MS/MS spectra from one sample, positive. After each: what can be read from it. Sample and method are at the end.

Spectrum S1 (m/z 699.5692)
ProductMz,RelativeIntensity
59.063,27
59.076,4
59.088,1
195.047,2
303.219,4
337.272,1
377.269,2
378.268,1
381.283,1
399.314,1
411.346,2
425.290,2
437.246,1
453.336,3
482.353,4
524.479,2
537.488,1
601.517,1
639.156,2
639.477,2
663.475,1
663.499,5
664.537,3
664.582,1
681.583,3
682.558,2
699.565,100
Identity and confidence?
Ion formula probably C43H75N2O5+. Another ion of the same compound would help confirm this. Retention 7.2 min.

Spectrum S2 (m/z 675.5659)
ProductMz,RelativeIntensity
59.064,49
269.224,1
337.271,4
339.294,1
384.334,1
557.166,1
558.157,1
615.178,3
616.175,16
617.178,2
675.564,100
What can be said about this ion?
Composition C41H75N2O5+; not identified further. Another ion of the same compound would help confirm this. Retention 7.2 min.

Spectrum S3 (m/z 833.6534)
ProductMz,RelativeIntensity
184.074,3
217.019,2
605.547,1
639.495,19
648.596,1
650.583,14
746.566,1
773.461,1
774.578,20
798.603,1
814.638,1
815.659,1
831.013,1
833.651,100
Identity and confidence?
Probably SM 42:3;O2, C47H91N2O6P, as [M+Na]+. Retention 7.3 min.

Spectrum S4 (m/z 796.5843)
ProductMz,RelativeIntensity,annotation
184.073,37,C5H15NO4P+
575.501,2,
612.569,3,
613.572,22,C38H78O3P+
655.565,100,C43H75O4+
736.559,4,
737.564,41,
794.097,3,
What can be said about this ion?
Ion formula probably C45H83NO8P+. Likely class: Glycerophospholipids. (p = 0.87). Retention 7.3 min.

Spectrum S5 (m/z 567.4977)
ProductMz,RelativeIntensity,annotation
211.206,3,
264.269,6,
265.252,2,
265.271,6,
285.243,41,C17H33O3+
311.258,23,C19H35O3+
313.274,32,C19H37O3+
339.290,38,C21H39O3+
549.489,100,C35H65O4+
567.498,41,precursor
What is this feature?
Ion C35H67O5+, likely [M+H]+ of C35H66O5; structure open. Likely class: Glycerolipids. (p = 0.95). Retention 7.3 min.

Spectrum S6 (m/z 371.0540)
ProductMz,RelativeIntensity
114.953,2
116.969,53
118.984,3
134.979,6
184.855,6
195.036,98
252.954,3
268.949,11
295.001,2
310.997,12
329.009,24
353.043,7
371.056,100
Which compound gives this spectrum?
Reads as metal adduct ion. (p = 0.78). Retention 7.4 min.

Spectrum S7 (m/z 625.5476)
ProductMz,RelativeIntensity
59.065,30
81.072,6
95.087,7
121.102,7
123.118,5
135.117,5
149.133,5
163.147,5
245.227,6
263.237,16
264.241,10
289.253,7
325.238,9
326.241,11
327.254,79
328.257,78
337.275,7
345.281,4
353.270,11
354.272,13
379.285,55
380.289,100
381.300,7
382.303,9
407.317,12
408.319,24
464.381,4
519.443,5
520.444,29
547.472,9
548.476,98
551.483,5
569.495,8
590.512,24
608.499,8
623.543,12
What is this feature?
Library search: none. No formula scored well. Precursor loses H2O + NH3 to 590.512. Small ions: 135.117 C10H15+, 121.102 C9H13+. Retention 7.4 min.

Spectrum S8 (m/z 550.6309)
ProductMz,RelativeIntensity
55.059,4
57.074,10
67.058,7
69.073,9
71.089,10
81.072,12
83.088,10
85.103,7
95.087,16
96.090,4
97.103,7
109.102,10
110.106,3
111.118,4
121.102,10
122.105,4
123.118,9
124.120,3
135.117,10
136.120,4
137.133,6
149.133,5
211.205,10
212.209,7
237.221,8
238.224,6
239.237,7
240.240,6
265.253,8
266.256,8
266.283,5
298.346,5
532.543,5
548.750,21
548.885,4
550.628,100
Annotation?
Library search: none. No formula scored well. Small ions: 149.133 C11H17+, 137.133 C10H17+, 135.117 C10H15+, 123.118 C9H15+, 121.102 C9H13+, 109.102 C8H13+. Retention 7.4 min.

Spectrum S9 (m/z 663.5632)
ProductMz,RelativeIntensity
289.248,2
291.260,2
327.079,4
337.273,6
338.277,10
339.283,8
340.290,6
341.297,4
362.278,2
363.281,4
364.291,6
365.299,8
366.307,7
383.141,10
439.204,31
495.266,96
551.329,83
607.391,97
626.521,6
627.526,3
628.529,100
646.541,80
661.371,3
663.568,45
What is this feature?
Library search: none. No formula scored well. Precursor loses NH3 to 646.541, H2O + NH3 to 628.529. Retention 7.4 min.

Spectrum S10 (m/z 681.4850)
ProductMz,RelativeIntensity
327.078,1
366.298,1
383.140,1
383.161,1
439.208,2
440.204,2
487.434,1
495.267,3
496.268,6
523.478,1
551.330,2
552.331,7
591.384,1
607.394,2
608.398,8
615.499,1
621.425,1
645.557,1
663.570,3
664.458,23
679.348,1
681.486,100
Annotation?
Ion formula probably C42H67NO4P+. The selected precursor is its M+1 isotope peak. Retention 7.4 min.

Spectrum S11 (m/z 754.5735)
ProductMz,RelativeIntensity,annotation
294.316,3,C20H40N+
307.301,3,
363.291,74,C23H39O3+
365.306,2,
391.321,2,
392.294,39,
466.331,2,
486.298,5,C25H45NO6P+
613.556,21,C41H73O3+
736.563,3,C43H79NO6P+
754.575,100,precursor
Which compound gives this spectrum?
Tentatively the lipid PE O-38:4 (C43H80NO7P, [M+H]+). (p = 0.60). Retention 7.4 min.

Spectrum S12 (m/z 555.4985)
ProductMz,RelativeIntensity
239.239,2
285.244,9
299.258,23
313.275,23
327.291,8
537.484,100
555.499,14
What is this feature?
Composition C34H67O5+; not identified further. Retention 7.5 min.

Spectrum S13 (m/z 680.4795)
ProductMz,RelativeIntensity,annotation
383.142,4,
439.204,11,C26H32O4P+
495.266,31,C30H40O4P+
551.328,42,C34H48O4P+
607.391,65,C38H56O4P+
661.352,2,
663.452,100,C42H64O4P+
680.479,12,precursor
Annotation?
[M+NH4]+ of C42H63O4P, probably Tris(2,4-di-tert-butylphenyl)phosphate, CC(C)(C)c1ccc(OP(=O)(Oc2ccc(C(C)(C)C)cc2C(C)(C)C)Oc2ccc(C(C)(C)C)cc2C(C)(C)C)c(C(C)(C)C)c1. Likely class: Organic phosphoric acids and derivatives. (p = 0.73). Retention 7.5 min.
Candidates for C42H63O4P [M+NH4]+, with the chance of each: 0.73 Tris(2,4-di-tert-butylphenyl)phosphate, CC(C)(C)c1ccc(OP(=O)(Oc2ccc(C(C)(C)C)cc2C(C)(C)C)Oc2ccc(C(C)(C)C)cc2C(C)(C)C)c(C(C)(C)C)c1; 0.04 tris(3,5-ditert-butylphenyl) phosphate, CC(C)(C)c1cc(OP(=O)(Oc2cc(C(C)(C)C)cc(C(C)(C)C)c2)Oc2cc(C(C)(C)C)cc(C(C)(C)C)c2)cc(C(C)(C)C)c1; 0.23 something else

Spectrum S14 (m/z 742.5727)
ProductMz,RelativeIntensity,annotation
184.073,6,C5H15NO4P+
308.330,1,C21H42N+
321.313,1,
337.274,32,C21H37O3+
339.287,1,
351.289,2,C22H39O3+
353.307,2,C22H41O3+
365.305,4,C23H41O3+
378.276,2,C19H41NO4P+
379.322,1,
390.273,1,
392.291,1,
404.289,1,
406.308,17,C21H45NO4P+
441.324,1,
460.285,2,C23H43NO6P+
469.353,2,
480.346,1,
549.481,1,
551.507,1,
579.532,4,
601.553,11,
724.561,2,
742.574,100,precursor
Which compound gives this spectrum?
Ion formula probably C42H81NO7P+. The call may need more than this one scan. (p = 0.64). Retention 7.5 min.

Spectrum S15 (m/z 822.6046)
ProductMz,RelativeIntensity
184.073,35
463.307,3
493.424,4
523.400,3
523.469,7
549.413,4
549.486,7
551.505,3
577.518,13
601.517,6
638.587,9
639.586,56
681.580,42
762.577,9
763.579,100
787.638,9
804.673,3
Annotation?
Composition C47H85NO8P+; not identified further. Retention 7.5 min.

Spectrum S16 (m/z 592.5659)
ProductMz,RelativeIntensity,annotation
236.237,3,
250.252,5,
262.253,60,C18H32N+
264.269,4,
280.263,8,C18H34NO+
313.273,4,C19H37O3+
337.273,14,C21H37O3+
544.545,3,
556.543,11,
574.554,100,C38H72NO2+
575.502,9,
592.564,18,precursor
Annotation?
Tentatively the lipid Cer 38:2;O2 (C38H73NO3, [M+H]+). (p = 0.59). Retention 7.5 min.

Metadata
Species: Homo sapiens
Method: QTOF positive mode
Material: white subcutaneous adipose tissue
Dataset: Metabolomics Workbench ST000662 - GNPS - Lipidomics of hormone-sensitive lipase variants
Tags: Metabolomics Workbench, ST000662, MS analysis
